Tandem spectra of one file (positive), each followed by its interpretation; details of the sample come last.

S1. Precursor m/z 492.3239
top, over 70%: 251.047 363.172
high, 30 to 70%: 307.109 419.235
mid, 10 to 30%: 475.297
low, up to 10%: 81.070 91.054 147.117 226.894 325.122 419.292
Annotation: Tentatively bis(2,4-ditert-butylphenyl) hydrogen phosphate, CC(C)(C)c1ccc(OP(=O)(O)Oc2ccc(C(C)(C)C)cc2C(C)(C)C)c(C(C)(C)C)c1 or a related isomer (C28H43O4P, [M+NH4]+). Class: Organic phosphoric acids and derivatives. (p = 0.51). RT = 9.8 min.
Ranked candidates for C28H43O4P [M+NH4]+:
  bis(2,4-ditert-butylphenyl) hydrogen phosphate, CC(C)(C)c1ccc(OP(=O)(O)Oc2ccc(C(C)(C)C)cc2C(C)(C)C)c(C(C)(C)C)c1, p=0.37
  bis(2,6-ditert-butylphenyl) hydrogen phosphate, CC(C)(C)c1cccc(C(C)(C)C)c1OP(=O)(O)Oc1c(C(C)(C)C)cccc1C(C)(C)C, p=0.04
  bis(3,5-ditert-butylphenyl) hydrogen phosphate, CC(C)(C)c1cc(OP(=O)(O)Oc2cc(C(C)(C)C)cc(C(C)(C)C)c2)cc(C(C)(C)C)c1, p=0.03
  something else, p=0.56
Peak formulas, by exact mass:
  475.297: C28H44O4P+ (NH3 lost)
  419.235: C24H36O4P+ (C4H11N lost)
  363.172: C20H28O4P+ (C8H19N lost)
  307.109: C16H20O4P+ (C12H27N lost)
  251.047: C12H12O4P+

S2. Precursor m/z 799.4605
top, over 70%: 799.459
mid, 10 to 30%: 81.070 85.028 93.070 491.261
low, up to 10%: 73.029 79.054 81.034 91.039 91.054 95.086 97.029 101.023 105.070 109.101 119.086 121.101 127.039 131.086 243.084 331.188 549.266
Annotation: Ion C43H68NaO12+, likely [M+Na]+ of C43H68O12; structure open. This ion alone may not settle the call. (p = 0.84). RT = 10.1 min.
Peak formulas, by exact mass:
  799.459: C43H68NaO12+ (precursor)
  549.266: C27H42NaO10+
  491.261: C25H40NaO8+
  331.188: C18H28NaO4+
  243.084: C9H16NaO6+
  131.086: C10H11+
  127.039: C6H7O3+
  119.086: C9H11+
  109.101: C8H13+
  105.070: C8H9+
  101.023: C4H5O3+
  97.029: C5H5O2+
  95.086: C7H11+
  93.070: C7H9+
  91.054: C7H7+
  91.039: C3H7O3+
  85.028: C4H5O2+
  81.070: C6H9+
  81.034: C5H5O+
  79.054: C6H7+
  73.029: C3H5O2+

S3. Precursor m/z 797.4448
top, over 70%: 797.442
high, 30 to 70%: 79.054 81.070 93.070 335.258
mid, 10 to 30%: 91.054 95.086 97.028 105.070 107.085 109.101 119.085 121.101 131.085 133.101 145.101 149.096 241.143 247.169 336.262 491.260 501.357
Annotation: Low-mass fragments fit 149.096 C10H13O+, 145.101 C11H13+, 133.101 C10H13+, 131.085 C10H11+, 119.085 C9H11+, 109.101 C8H13+, 107.085 C8H11+, 105.070 C8H9+, 97.028 C5H5O2+, 95.086 C7H11+, 93.070 C7H9+, 91.054 C7H7+, 81.070 C6H9+, 79.054 C6H7+. RT = 10.1 min

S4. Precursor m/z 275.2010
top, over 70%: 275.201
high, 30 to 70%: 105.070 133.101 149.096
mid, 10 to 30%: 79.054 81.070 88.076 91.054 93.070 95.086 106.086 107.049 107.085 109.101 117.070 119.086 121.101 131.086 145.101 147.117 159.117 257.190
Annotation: Losses from the precursor: H2O to 257.190. Low-mass fragments fit 159.117 C12H15+, 149.096 C10H13O+, 147.117 C11H15+, 145.101 C11H13+, 133.101 C10H13+, 131.086 C10H11+, 119.086 C9H11+, 117.070 C9H9+, 109.101 C8H13+, 107.085 C8H11+, 107.049 C7H7O+, 105.070 C8H9+, 95.086 C7H11+, 93.070 C7H9+, 91.054 C7H7+, 81.070 C6H9+, 79.054 C6H7+. RT = 10.0 min

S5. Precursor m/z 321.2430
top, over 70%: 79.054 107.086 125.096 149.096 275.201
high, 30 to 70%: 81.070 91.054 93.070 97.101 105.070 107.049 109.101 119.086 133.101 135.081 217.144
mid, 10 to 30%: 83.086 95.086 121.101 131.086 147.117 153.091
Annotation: Tentatively the lipid FA 18:4;O ethyl ester (C20H32O3, [M+H]+). (p = 0.60). RT = 10.0 min.
Peak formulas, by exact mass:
  275.201: C18H27O2+ (C2H6O lost)
  153.091: C9H13O2+ (C11H20O lost)
  149.096: C10H13O+ (C10H20O2 lost)
  147.117: C11H15+ (C9H18O3 lost)
  135.081: C9H11O+ (C11H22O2 lost)
  133.101: C10H13+ (C10H20O3 lost)
  131.086: C10H11+ (C10H22O3 lost)
  125.096: C8H13O+ (C12H20O2 lost)
  119.086: C9H11+
  109.101: C8H13+
  107.086: C8H11+
  107.049: C7H7O+
  105.070: C8H9+
  97.101: C7H13+
  95.086: C7H11+
  93.070: C7H9+
  91.054: C7H7+
  83.086: C6H11+
  81.070: C6H9+
  79.054: C6H7+

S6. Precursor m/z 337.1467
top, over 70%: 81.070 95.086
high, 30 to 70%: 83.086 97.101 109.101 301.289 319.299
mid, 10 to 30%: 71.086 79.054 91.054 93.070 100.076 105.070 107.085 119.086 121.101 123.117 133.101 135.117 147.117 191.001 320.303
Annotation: Low-mass fragments fit 147.117 C11H15+, 135.117 C10H15+, 133.101 C10H13+, 123.117 C9H15+, 119.086 C9H11+, 109.101 C8H13+, 107.085 C8H11+, 105.070 C8H9+, 100.076 C5H10NO+, 97.101 C7H13+, 95.086 C7H11+, 93.070 C7H9+, 91.054 C7H7+, 83.086 C6H11+, 81.070 C6H9+, 79.054 C6H7+, 71.086 C5H11+. Tentative formulas, best first: C21H22ClN2+ (score 0.26, explains 81%). RT = 9.8 min

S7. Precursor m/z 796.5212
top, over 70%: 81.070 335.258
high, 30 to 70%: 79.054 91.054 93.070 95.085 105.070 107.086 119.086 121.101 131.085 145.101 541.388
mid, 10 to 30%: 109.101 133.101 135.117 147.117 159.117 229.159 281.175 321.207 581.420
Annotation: Ion formula probably C43H74NO12+. This ion alone may not settle the call. (p = 0.62). RT = 10.0 min.
Peak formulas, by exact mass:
  541.388: C34H53O5+
  335.258: C21H35O3+
  321.207: C19H29O4+
  281.175: C16H25O4+
  229.159: C16H21O+
  159.117: C12H15+
  147.117: C11H15+
  145.101: C11H13+
  135.117: C10H15+
  133.101: C10H13+
  131.085: C10H11+
  119.086: C9H11+
  109.101: C8H13+
  107.086: C8H11+
  105.070: C8H9+
  95.085: C7H11+
  93.070: C7H9+
  91.054: C7H7+
  81.070: C6H9+
  79.054: C6H7+

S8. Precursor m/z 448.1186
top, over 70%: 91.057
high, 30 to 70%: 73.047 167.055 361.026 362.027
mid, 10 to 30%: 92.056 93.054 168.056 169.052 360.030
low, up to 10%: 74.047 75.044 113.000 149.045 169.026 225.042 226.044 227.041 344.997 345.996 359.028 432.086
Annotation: Likely metal adduct ion. (p = 0.54). RT = 10.3 min

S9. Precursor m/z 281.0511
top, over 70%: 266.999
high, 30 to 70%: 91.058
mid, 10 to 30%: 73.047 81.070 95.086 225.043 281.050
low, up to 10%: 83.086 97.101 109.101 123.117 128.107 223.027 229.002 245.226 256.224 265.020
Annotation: Likely siloxane background ion. (p = 0.95). RT = 10.2 min

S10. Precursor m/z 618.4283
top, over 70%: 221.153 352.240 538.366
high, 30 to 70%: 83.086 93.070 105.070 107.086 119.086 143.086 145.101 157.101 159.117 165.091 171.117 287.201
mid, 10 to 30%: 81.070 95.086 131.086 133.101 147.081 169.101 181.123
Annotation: Low-mass fragments fit 171.117 C13H15+, 169.101 C13H13+, 159.117 C12H15+, 157.101 C12H13+, 145.101 C11H13+, 143.086 C11H11+, 133.101 C10H13+, 131.086 C10H11+, 119.086 C9H11+, 107.086 C8H11+, 105.070 C8H9+, 95.086 C7H11+, 93.070 C7H9+, 83.086 C6H11+, 81.070 C6H9+. Tentative formulas, best first: C36H61NO5P+ (score 0.28, explains 100%). RT = 9.9 min

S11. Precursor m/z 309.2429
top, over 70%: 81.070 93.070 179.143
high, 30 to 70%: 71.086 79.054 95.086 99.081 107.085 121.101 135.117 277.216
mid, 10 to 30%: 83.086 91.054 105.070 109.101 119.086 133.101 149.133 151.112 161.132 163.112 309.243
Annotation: Tentatively the lipid FA 18:3;O methyl ester (C19H32O3, [M+H]+). (p = 0.64). RT = 10.0 min.
Peak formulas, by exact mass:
  309.243: C19H33O3+ (precursor)
  277.216: C18H29O2+ (CH4O lost)
  179.143: C12H19O+ (C7H14O2 lost)
  163.112: C11H15O+ (C8H18O2 lost)
  161.132: C12H17+ (C7H16O3 lost)
  151.112: C10H15O+ (C9H18O2 lost)
  149.133: C11H17+ (C8H16O3 lost)
  135.117: C10H15+ (C9H18O3 lost)
  133.101: C10H13+ (C9H20O3 lost)
  119.086: C9H11+ (C10H22O3 lost)
  109.101: C8H13+
  107.085: C8H11+
  105.070: C8H9+
  99.081: C6H11O+
  95.086: C7H11+
  93.070: C7H9+
  91.054: C7H7+
  83.086: C6H11+
  81.070: C6H9+
  79.054: C6H7+
  71.086: C5H11+

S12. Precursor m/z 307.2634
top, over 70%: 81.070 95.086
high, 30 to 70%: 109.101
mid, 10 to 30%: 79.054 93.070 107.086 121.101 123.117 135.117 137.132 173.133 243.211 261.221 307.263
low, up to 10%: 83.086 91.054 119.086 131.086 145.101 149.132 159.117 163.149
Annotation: Ion C20H35O2+, likely [M+H]+ of C20H34O2; structure open. Class: Fatty Acyls. (p = 0.97). RT = 10.1 min.
Peak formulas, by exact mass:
  307.263: C20H35O2+ (precursor)
  261.221: C18H29O+ (C2H6O lost)
  243.211: C18H27+ (C2H8O2 lost)
  163.149: C12H19+ (C8H16O2 lost)
  159.117: C12H15+ (C8H20O2 lost)
  149.132: C11H17+ (C9H18O2 lost)
  145.101: C11H13+ (C9H22O2 lost)
  137.132: C10H17+ (C10H18O2 lost)
  135.117: C10H15+ (C10H20O2 lost)
  131.086: C10H11+ (C10H24O2 lost)
  123.117: C9H15+ (C11H20O2 lost)
  119.086: C9H11+ (C11H24O2 lost)
  109.101: C8H13+ (C12H22O2 lost)
  107.086: C8H11+
  95.086: C7H11+
  93.070: C7H9+
  91.054: C7H7+
  83.086: C6H11+
  81.070: C6H9+
  79.054: C6H7+

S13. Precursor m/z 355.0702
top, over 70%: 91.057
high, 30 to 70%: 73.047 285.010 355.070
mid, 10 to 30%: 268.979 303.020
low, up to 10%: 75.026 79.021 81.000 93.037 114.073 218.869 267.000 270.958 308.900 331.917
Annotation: Likely siloxane background ion. (p = 0.95). RT = 10.2 min

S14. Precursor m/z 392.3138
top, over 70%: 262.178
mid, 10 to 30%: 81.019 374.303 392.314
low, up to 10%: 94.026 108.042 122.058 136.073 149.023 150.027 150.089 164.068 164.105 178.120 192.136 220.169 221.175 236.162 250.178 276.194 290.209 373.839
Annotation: Losses from the precursor: H2O to 374.303. Tentative formulas, best first: C22H43NNaO3+ (score 0.18, explains 91%). RT = 10.1 min

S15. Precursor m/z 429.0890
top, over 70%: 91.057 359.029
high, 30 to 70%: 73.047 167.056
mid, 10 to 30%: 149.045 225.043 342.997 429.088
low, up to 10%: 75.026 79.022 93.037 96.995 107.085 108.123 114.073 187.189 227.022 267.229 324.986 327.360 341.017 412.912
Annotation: Likely siloxane background ion. (p = 0.95). RT = 10.2 min

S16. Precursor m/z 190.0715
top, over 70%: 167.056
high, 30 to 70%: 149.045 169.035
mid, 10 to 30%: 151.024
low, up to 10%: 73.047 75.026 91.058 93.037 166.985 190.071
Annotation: Likely siloxane background ion. (p = 0.95). RT = 10.3 min

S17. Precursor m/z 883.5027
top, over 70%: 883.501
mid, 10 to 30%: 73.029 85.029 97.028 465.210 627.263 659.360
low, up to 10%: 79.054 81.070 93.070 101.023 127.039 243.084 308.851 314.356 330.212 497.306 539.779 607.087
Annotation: Ion C44H76NaO16+, likely [M+Na]+ of C44H76O16; structure open. This ion alone may not settle the call. (p = 0.72). RT = 10.1 min.
Peak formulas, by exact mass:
  883.501: C44H76NaO16+ (precursor)
  659.360: C31H56NaO13+
  627.263: C28H44NaO14+
  465.210: C22H34NaO9+
  243.084: C9H16NaO6+
  127.039: C6H7O3+
  101.023: C4H5O3+
  97.028: C5H5O2+
  93.070: C7H9+
  85.029: C4H5O2+
  81.070: C6H9+
  79.054: C6H7+
  73.029: C3H5O2+

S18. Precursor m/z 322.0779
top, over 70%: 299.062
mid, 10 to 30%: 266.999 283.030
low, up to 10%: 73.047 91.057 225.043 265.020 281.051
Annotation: Likely siloxane background ion. (p = 0.95). RT = 10.2 min

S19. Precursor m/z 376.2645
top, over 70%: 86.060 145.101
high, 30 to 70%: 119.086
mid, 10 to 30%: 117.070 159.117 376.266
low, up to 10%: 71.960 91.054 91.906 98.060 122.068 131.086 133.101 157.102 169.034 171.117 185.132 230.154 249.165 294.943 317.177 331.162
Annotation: Ion formula probably C26H34NO+. (p = 0.58). RT = 9.9 min.
Peak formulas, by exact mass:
  376.266: C26H34NO+ (precursor)
  230.154: C15H20NO+ (C11H14 lost)
  185.132: C14H17+ (C12H17NO lost)
  159.117: C12H15+
  145.101: C11H13+
  131.086: C10H11+
  119.086: C9H11+
  117.070: C9H9+
  86.060: C4H8NO+

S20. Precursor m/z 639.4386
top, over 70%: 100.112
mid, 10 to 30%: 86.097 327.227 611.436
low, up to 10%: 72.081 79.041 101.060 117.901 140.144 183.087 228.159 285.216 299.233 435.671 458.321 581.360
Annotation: Low-mass fragments fit 100.112 C6H14N+, 86.097 C5H12N+, 72.081 C4H10N+. RT = 10.1 min

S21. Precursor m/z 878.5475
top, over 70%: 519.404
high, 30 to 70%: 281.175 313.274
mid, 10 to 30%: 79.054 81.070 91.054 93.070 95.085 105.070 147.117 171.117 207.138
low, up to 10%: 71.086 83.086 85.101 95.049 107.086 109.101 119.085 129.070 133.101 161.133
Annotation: Ion C44H80NO16+, likely [M+NH4]+ of C44H76O16; structure open. (p = 0.77). RT = 10.1 min.
Peak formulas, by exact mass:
  519.404: C32H55O5+
  313.274: C19H37O3+
  281.175: C16H25O4+
  207.138: C13H19O2+
  171.117: C13H15+
  161.133: C12H17+
  147.117: C11H15+
  133.101: C10H13+
  129.070: C10H9+
  119.085: C9H11+
  109.101: C8H13+
  107.086: C8H11+
  105.070: C8H9+
  95.085: C7H11+
  95.049: C6H7O+
  93.070: C7H9+
  91.054: C7H7+
  85.101: C6H13+
  83.086: C6H11+
  81.070: C6H9+
  79.054: C6H7+
  71.086: C5H11+

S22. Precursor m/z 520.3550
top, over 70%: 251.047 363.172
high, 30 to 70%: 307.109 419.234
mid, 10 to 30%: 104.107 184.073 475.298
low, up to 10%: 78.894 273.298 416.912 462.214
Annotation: [M+NH4]+ of C30H47O4P; best candidate, uncertain: bis(2,4-ditert-butylphenyl) ethyl phosphate, CCOP(=O)(Oc1ccc(C(C)(C)C)cc1C(C)(C)C)Oc1ccc(C(C)(C)C)cc1C(C)(C)C. (p = 0.63). RT = 9.8 min.
Ranked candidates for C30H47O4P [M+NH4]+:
  bis(2,4-ditert-butylphenyl) ethyl phosphate, CCOP(=O)(Oc1ccc(C(C)(C)C)cc1C(C)(C)C)Oc1ccc(C(C)(C)C)cc1C(C)(C)C, p=0.63
  something else, p=0.37
Peak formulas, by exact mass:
  475.298: C28H44O4P+ (C2H7N lost)
  419.234: C24H36O4P+ (C6H15N lost)
  363.172: C20H28O4P+ (C10H23N lost)
  307.109: C16H20O4P+
  251.047: C12H12O4P+
  184.073: C5H15NO4P+

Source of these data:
Listed for the study as a whole: Homo sapiens, Solanum lycopersicum
Mass spectrometer: Q Exactive
Study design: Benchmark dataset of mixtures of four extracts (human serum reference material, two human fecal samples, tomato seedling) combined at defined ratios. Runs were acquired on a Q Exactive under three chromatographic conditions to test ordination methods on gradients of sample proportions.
Extract: 70/30 methanol/water, SPE
Group: mixture percent fecal 1_fecal 2_tomato_serum: 0_0_75_25
Method: C18-polar chromatography, positive mode, Q Exactive
Material: mixture of extracts
Title: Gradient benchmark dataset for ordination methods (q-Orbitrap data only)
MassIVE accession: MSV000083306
